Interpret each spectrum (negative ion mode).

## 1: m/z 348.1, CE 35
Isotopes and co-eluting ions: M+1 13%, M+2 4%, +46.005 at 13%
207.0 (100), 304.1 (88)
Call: [M-H]- of C16H19N3O4S; a weak lead is Ampicillin, CC1(C)SC2C(NC(=O)C(N)c3ccccc3)C(=O)N2C1C(=O)O or something close to it. This scan alone may not settle the call. tR 2095 s.
Candidates for C16H19N3O4S [M-H]-, with the chance of each: Ampicillin, CC1(C)SC2C(NC(=O)C(N)c3ccccc3)C(=O)N2C1C(=O)O, p=0.68; Penicillin T, CC1(C)SC2C(NC(=O)Cc3ccc(N)cc3)C(=O)N2C1C(=O)O, p=0.03; none of these, p=0.29

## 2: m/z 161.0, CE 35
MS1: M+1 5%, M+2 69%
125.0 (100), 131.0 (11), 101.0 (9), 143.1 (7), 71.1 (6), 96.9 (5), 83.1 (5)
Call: Best ion formula, uncertain: C6H3Cl2O-. May be an in-source fragment. tR 2098 s.

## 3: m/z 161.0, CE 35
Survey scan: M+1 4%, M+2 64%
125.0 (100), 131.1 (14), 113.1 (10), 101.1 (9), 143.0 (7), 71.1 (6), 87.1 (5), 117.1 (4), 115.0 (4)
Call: Best ion formula, uncertain: C6H3Cl2O-. May be an in-source fragment. tR 2096 s.

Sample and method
Listed for the study as a whole: Jatropha curcas, blank sample
Acquired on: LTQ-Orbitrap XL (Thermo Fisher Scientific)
Sample: organism: Jatropha curcas; dev stage: stage 1 (female flower-buds); tissue: fruit
Dataset: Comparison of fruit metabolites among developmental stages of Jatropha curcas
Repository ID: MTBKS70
